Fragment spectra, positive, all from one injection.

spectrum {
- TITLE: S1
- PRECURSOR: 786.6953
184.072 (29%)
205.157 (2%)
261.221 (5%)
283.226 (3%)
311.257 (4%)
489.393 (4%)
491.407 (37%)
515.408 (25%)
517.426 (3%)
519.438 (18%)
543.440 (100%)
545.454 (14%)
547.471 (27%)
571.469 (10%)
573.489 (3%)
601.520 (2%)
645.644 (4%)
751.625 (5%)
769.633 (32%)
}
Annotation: Main product ions: 547.471 C35H63O4+, 543.440 C35H59O4+, 515.408 C33H55O4+, 491.407 C31H55O4+. Tentative composition C50H92NO5+. Retention 9.1 min.

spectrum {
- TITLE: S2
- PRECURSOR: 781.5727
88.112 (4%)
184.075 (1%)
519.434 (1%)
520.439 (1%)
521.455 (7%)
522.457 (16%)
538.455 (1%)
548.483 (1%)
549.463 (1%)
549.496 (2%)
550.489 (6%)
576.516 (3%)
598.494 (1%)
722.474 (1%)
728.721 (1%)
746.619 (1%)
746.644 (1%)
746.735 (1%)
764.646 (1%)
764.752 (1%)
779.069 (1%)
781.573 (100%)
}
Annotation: Tentative composition C47H82KO6+. Retention 9.2 min.

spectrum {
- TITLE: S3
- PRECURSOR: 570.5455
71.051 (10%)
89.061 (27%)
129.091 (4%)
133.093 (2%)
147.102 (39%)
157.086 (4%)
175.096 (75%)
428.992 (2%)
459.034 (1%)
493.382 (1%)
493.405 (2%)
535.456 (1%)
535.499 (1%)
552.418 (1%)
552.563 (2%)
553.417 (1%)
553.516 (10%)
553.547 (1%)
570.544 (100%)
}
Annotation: Mass differences fit NH3 to 553.516. Fragments with one fitting formula: 147.102 C7H15O3+, 129.091 C7H13O2+. Retention 9.3 min.

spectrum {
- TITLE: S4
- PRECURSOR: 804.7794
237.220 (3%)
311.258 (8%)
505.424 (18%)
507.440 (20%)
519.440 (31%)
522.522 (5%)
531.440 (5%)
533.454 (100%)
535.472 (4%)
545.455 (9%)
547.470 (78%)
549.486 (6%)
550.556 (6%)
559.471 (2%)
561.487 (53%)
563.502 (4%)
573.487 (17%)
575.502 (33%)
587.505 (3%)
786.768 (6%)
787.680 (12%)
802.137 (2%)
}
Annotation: Fragments: 786.768 C52H100NO3+, 549.486 C35H65O4+, 507.440 C32H59O4+, 311.258 C19H35O3+. Tentative composition C52H102NO4+. Much of the strong signal is not assigned to this ion. Retention 9.7 min.

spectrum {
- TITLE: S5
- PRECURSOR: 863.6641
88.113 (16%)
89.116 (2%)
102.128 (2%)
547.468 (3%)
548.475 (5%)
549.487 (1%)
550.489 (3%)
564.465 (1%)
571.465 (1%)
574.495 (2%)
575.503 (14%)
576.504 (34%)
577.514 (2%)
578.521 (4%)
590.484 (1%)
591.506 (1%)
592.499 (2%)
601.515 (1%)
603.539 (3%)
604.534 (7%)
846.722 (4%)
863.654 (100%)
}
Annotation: Fragments with one fitting formula: 102.128 C6H16N+, 88.113 C5H14N+. Retention 9.7 min.

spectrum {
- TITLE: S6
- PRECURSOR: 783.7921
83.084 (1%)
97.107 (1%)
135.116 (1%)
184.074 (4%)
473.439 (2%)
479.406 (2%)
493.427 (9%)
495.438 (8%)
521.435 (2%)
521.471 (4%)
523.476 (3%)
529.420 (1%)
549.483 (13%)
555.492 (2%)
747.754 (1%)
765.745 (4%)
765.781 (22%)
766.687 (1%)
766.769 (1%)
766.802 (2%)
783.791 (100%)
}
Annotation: Mass differences fit H2O to 765.781. Fragments with one fitting formula: 135.116 C10H15+. Retention 9.8 min.

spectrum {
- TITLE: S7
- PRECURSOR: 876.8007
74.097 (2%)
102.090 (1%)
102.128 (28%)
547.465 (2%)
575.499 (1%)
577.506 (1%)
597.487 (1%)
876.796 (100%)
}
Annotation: Tentative composition C55H106NO6+. Likely class: Glycerolipids. (p = 0.81). Retention 9.8 min.

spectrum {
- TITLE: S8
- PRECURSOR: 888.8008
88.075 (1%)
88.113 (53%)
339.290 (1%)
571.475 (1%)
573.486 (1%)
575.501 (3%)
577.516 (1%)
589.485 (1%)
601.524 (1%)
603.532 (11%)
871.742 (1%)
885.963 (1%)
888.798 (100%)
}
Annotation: Peaks explained: 603.532 C39H71O4+, 575.501 C37H67O4+. Ion formula C56H106NO6+; adduct and structure open. Retention 9.9 min.

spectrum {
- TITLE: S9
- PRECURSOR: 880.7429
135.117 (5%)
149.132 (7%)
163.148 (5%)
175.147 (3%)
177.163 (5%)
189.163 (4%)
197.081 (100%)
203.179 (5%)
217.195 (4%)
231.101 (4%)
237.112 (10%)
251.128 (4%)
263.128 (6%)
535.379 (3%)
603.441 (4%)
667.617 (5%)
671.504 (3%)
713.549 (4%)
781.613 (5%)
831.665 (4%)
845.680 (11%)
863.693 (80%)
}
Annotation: Fragments with one fitting formula: 163.148 C12H19+, 149.132 C11H17+. Retention 9.9 min.

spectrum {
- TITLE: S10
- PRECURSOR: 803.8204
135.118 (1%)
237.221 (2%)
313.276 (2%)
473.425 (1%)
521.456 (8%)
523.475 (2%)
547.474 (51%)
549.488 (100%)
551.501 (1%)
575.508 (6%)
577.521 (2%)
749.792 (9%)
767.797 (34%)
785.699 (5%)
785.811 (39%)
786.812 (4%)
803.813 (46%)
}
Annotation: Mass differences fit H2O to 785.811, 2 H2O to 767.797. Retention 10.0 min.

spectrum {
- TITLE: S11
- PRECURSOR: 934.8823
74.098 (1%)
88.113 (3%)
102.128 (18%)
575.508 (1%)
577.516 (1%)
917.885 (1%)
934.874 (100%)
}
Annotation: Fragments with one fitting formula: 102.128 C6H16N+, 88.113 C5H14N+. Retention 10.6 min.

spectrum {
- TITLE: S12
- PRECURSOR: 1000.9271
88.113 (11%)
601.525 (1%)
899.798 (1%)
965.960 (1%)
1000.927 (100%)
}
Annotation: Tentative composition C64H122NO6+. (p = 0.64). Retention 10.9 min.

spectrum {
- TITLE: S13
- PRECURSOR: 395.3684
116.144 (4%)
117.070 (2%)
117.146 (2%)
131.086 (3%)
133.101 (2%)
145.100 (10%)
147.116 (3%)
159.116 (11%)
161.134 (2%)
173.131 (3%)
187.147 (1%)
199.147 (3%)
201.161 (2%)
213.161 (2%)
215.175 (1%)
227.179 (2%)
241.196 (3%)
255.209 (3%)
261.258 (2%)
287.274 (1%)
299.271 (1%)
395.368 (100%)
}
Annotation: Peaks explained: 241.196 C18H25+, 159.116 C12H15+, 145.100 C11H13+. Tentative composition C29H47+. Likely class: Steroids and steroid derivatives. (p = 0.88). Retention 11.0 min.
Candidates, with the chance of each: Ikshusterol, CCC(CCC(C)C1CCC2C3C(O)C=C4CC(O)CCC4(C)C3CCC12C)C(C)C as [M+H-2H2O]+ 19%; Stigmast-4-ene-3,6-diol, CCC(CCC(C)C1CCC2C3CC(O)C4=CC(O)CCC4(C)C3CCC12C)C(C)C as [M+H-2H2O]+ 4%; CCC(CCC(C)C1CCC2C3C=CC4=CC=CCC4(C)C3CCC12C)C(C)C as [M+H]+ 4%; not listed 73%

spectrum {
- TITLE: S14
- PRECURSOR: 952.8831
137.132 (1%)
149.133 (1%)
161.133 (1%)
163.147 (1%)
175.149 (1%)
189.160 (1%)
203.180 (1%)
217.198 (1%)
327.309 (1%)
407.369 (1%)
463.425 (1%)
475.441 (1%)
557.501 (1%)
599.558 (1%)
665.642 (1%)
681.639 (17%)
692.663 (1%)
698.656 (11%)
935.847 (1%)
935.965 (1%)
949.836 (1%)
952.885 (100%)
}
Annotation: Fragments with one fitting formula: 163.147 C12H19+, 161.133 C12H17+, 149.133 C11H17+. Retention 11.5 min.

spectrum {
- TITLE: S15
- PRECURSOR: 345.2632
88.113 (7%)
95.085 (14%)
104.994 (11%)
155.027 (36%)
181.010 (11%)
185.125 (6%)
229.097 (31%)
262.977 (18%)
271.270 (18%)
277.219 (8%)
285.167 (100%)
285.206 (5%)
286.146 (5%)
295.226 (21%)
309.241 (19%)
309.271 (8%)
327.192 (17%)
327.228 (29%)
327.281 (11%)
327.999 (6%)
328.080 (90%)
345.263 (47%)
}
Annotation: Mass differences fit 2 H2O to 309.241. Fragments with one fitting formula: 95.085 C7H11+. Retention 11.6 min.

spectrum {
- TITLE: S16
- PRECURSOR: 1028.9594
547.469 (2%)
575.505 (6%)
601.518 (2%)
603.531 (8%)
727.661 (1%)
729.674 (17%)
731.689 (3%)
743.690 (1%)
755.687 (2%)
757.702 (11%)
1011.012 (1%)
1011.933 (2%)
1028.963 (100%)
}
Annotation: Mass differences fit NH3 to 1011.933. Tentative composition C66H126NO6+. Retention 11.7 min.

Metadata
Species: Aedes albopictus
Method: QTOF positive mode
Treatment: short day photoperiod (8h light:16h dark), diapause
Material: eggs
Time: 11 days post-oviposition
Project: Metabolomics Workbench ST000722 - GNPS - Metabolomics of Diapause in Aedes albopictus
MassIVE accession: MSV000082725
